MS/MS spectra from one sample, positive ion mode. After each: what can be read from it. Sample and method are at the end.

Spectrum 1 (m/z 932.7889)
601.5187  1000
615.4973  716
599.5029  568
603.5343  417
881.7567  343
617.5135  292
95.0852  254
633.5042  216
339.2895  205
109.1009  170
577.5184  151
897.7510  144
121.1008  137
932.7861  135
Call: Likely formula C57H102O8 ([M+NH4]+, ion C57H106NO8+). Likely class: Glycerolipids. Eluted at 10.3 min. Collision energy 35.
Fragment ions: 95.0852 C7H11+ | 109.1009 C8H13+ | 121.1008 C9H13+ | 339.2895 C21H39O3+ | 577.5184 C37H69O4+ | 599.5029 C39H67O4+ | 601.5187 C39H69O4+ | 603.5343 C39H71O4+ | 615.4973 C39H67O5+ | 617.5135 C39H69O5+ | 897.7510 C57H101O7+ loss of H2O + NH3 | 932.7861 C57H106NO8+ (precursor)

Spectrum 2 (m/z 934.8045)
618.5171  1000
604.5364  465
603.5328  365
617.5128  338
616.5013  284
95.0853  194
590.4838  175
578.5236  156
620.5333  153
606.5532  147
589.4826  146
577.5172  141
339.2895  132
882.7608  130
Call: Ion formula probably C57H108NO8+. Eluted at 10.3 min. Collision energy 35.

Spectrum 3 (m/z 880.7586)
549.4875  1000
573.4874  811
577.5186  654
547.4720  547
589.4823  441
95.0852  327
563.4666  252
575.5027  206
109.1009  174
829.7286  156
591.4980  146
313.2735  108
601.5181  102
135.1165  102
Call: Likely formula C53H98O8 ([M+NH4]+, ion C53H102NO8+). Likely class: Glycerolipids. Eluted at 10.3 min. Collision energy 35.
Fragment ions: 95.0852 C7H11+ | 109.1009 C8H13+ | 135.1165 C10H15+ | 313.2735 C19H37O3+ | 547.4720 C35H63O4+ | 549.4875 C35H65O4+ | 563.4666 C35H63O5+ | 575.5027 C37H67O4+ | 577.5186 C37H69O4+ | 591.4980 C37H67O5+

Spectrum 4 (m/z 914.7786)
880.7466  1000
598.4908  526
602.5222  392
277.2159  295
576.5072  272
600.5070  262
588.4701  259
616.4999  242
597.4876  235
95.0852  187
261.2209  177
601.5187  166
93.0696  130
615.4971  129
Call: Ion formula probably C57H104NO7+. Eluted at 10.3 min. Collision energy 35.
Fragment ions: 93.0696 C7H9+ | 95.0852 C7H11+ | 261.2209 C18H29O+ | 277.2159 C18H29O2+ | 597.4876 C39H65O4+ | 601.5187 C39H69O4+ | 615.4971 C39H67O5+ | 880.7466 C57H100O6+•

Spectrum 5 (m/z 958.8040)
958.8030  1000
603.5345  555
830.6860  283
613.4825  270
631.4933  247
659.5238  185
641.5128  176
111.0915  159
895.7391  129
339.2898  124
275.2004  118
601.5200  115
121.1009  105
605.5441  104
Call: Ion formula probably C59H108NO8+. Likely class: Glycerolipids. Eluted at 10.3 min. Collision energy 35.
Fragment ions: 121.1009 C9H13+ | 275.2004 C18H27O2+ | 339.2898 C21H39O3+ | 601.5200 C39H69O4+ | 603.5345 C39H71O4+ | 613.4825 C39H65O5+ | 631.4933 C39H67O6+ | 641.5128 C41H69O5+ | 659.5238 C41H71O6+ | 830.6860 C51H92NO7+ | 895.7391 C57H99O7+ loss of C2H9NO | 958.8030 C59H108NO8+ (precursor)

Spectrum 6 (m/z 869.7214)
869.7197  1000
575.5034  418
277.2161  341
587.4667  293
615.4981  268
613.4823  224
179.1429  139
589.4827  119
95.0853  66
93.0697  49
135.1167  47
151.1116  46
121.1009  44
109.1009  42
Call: Ion formula probably C53H98NaO7+. Eluted at 10.3 min. Collision energy 35.
Fragment ions: 93.0697 C7H9+ | 95.0853 C7H11+ | 109.1009 C8H13+ | 121.1009 C9H13+ | 135.1167 C10H15+ | 151.1116 C10H15O+ | 179.1429 C12H19O+ | 277.2161 C18H29O2+ | 575.5034 C37H67O4+ | 587.4667 C37H63O5+ | 589.4827 C37H65O5+ | 615.4981 C39H67O5+ | 869.7197 C53H98NaO7+ (precursor)

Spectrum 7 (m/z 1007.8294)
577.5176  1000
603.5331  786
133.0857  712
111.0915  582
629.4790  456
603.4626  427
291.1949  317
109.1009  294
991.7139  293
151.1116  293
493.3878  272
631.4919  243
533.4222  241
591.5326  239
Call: Fragments with one fitting formula: 151.1116 C10H15O+, 133.0857 C6H13O3+, 111.0915 C6H11N2+, 109.1009 C8H13+. Possible markers: 133.0857 (polyethylene glycol unit). No confident formula. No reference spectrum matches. Eluted at 10.3 min. Collision energy 35.

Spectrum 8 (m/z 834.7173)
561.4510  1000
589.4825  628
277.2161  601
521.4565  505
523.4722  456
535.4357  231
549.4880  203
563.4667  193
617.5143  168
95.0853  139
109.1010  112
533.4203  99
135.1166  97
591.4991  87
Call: Ion formula probably C51H96NO7+. Eluted at 10.3 min. Collision energy 35.
Fragment ions: 95.0853 C7H11+ | 109.1010 C8H13+ | 135.1166 C10H15+ | 277.2161 C18H29O2+ | 521.4565 C33H61O4+ | 523.4722 C33H63O4+ | 533.4203 C33H57O5+ | 535.4357 C33H59O5+ | 549.4880 C35H65O4+ | 561.4510 C35H61O5+ | 563.4667 C35H63O5+ | 589.4825 C37H65O5+ | 591.4991 C37H67O5+ | 617.5143 C39H69O5+

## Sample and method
Organism or sample type: Homo sapiens
MS platform: Obitrap ID-X Tribrid
Run details: time: 2-10 days (fresh, pre-placement); decomposition stage: Fresh; clinical group: deceased body donor; method: reversed-phase C18, positive ESI, lipidomics; material: tibial bone
Title: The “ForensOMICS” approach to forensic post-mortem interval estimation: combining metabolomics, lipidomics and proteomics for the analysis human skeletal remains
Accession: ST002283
